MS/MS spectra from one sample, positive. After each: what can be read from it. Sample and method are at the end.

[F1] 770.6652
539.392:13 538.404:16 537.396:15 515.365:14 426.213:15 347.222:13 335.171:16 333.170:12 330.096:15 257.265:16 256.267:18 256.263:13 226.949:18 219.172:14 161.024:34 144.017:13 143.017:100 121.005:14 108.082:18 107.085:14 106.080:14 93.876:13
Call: Tentative composition C49H88NO5+. Some main peaks are unassigned, so the spectrum may be mixed. Retention time: 417 s.

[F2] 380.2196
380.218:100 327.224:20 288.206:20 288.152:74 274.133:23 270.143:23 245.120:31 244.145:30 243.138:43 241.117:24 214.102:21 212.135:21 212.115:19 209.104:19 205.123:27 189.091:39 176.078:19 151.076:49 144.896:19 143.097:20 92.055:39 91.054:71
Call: Tentatively donepezil, COc1cc2c(cc1OC)C(=O)C(CC1CCN(Cc3ccccc3)CC1)C2 (C24H29NO3, [M+H]+). Retention time: 230 s.
Possible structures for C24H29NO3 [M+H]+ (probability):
- donepezil, COc1cc2c(cc1OC)C(=O)C(CC1CCN(Cc3ccccc3)CC1)C2, p=0.57
- not listed, p=0.43
Assigned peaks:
- m/z 380.218 C24H30NO3+ precursor
- m/z 243.138 C16H19O2+
- m/z 205.123 C13H17O2+
- m/z 189.091 C12H13O2+
- m/z 151.076 C9H11O2+
- m/z 91.054 C7H7+

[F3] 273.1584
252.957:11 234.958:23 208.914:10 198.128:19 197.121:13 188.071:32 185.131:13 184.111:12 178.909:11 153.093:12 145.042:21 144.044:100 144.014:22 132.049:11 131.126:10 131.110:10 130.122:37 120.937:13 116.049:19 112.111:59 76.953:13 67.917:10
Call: [M+H]+ of C16H20N2O2, probably 2-piperidin-1-ylethyl 1H-indole-3-carboxylate, O=C(OCCN1CCCCC1)c1c[nH]c2ccccc12. Class: Indoles and derivatives. Retention time: 205 s.
Possible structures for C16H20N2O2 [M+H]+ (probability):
- 2-piperidin-1-ylethyl 1H-indole-3-carboxylate, O=C(OCCN1CCCCC1)c1c[nH]c2ccccc12, p=0.79
- not listed, p=0.21
Assigned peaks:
- m/z 198.128 C14H16N+ (C2H5NO2 lost)
- m/z 188.071 C11H10NO2+ (C5H11N lost)
- m/z 185.131 C14H17+ (C2H4N2O2 lost)
- m/z 184.111 C13H14N+ (C3H7NO2 lost)
- m/z 144.044 C9H6NO+
- m/z 130.122 C7H16NO+
- m/z 116.049 C8H6N+
- m/z 112.111 C7H14N+

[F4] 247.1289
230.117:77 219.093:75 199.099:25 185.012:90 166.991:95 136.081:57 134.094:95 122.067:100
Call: Tentative composition C13H20NaO3+. This ion alone may not settle the call. Some main peaks are unassigned, so the spectrum may be mixed. Retention time: 282 s.

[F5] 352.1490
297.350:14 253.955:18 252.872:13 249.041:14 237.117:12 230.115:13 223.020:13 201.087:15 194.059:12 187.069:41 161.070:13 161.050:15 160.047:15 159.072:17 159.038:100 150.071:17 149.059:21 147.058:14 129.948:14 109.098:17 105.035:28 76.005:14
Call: The ion is C19H21F3NO2+. Some main peaks are unassigned, so the spectrum may be mixed. Retention time: 263 s.

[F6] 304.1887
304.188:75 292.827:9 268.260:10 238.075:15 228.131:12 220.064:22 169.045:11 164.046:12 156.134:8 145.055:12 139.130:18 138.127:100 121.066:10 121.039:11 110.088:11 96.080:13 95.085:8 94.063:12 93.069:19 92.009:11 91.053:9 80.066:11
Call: Tentative composition C18H26NO3+. Retention time: 178 s.
Assigned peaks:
- m/z 304.188 C18H26NO3+ precursor
- m/z 138.127 C9H16N+
- m/z 121.066 C8H9O+
- m/z 96.080 C6H10N+
- m/z 95.085 C7H11+
- m/z 94.063 C6H8N+
- m/z 93.069 C7H9+
- m/z 91.053 C7H7+

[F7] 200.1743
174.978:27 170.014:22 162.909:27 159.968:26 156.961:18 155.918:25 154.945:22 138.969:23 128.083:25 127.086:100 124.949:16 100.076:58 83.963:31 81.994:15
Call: [M+H]+ of C10H21N3O: Diethylcarbamazine, CCN(CC)C(=O)N1CCN(C)CC1. Some main peaks are unassigned, so the spectrum may be mixed. Retention time: 116 s.

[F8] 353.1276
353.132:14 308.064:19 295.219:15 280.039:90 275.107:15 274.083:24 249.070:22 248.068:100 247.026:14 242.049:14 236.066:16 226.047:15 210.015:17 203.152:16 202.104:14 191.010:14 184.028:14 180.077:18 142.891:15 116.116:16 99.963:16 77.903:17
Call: Tentatively triflupromazine, CN(C)CCCN1c2ccccc2Sc2ccc(C(F)(F)F)cc21 (C18H19F3N2S, [M+H]+). Retention time: 273 s.
Possible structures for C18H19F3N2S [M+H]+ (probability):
- triflupromazine, CN(C)CCCN1c2ccccc2Sc2ccc(C(F)(F)F)cc21, p=0.61
- not listed, p=0.39
Assigned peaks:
- m/z 353.132 C18H20F3N2S+ precursor
- m/z 280.039 C14H9F3NS+ (C4H11N lost)
- m/z 275.107 C14H18F3S+ (C4H2N2 lost)
- m/z 274.083 C16H11F3N+ (C2H9NS lost)
- m/z 236.066 C13H9F3N+
- m/z 226.047 C11H10F2NS+
- m/z 203.152 C13H19N2+

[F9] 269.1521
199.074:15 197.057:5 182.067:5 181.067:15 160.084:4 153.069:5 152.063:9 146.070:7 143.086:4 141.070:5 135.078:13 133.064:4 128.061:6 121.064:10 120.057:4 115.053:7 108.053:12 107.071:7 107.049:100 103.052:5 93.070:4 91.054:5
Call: Tentatively Diethylstilbestrol, CCC(=C(CC)c1ccc(O)cc1)c1ccc(O)cc1 (C18H20O2, [M+H]+). Retention time: 309 s.
Possible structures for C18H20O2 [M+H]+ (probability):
- Diethylstilbestrol, CCC(=C(CC)c1ccc(O)cc1)c1ccc(O)cc1, p=0.57
- not listed, p=0.43
Assigned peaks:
- m/z 199.074 C13H11O2+ (C5H10 lost)
- m/z 197.057 C13H9O2+ (C5H12 lost)
- m/z 153.069 C12H9+
- m/z 143.086 C11H11+
- m/z 141.070 C11H9+
- m/z 133.064 C9H9O+
- m/z 121.064 C8H9O+
- m/z 115.053 C9H7+
- m/z 107.049 C7H7O+
- m/z 103.052 C8H7+
- m/z 93.070 C7H9+
- m/z 91.054 C7H7+

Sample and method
Instrument: maXis
Preparation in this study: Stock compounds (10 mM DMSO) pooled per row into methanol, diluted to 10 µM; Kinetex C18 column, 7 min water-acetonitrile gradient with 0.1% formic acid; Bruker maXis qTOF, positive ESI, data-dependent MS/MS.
This injection: dose: 10 µM; run type: standard; extract: methanol
Title: NIH Pharmacologically Active Library
Repository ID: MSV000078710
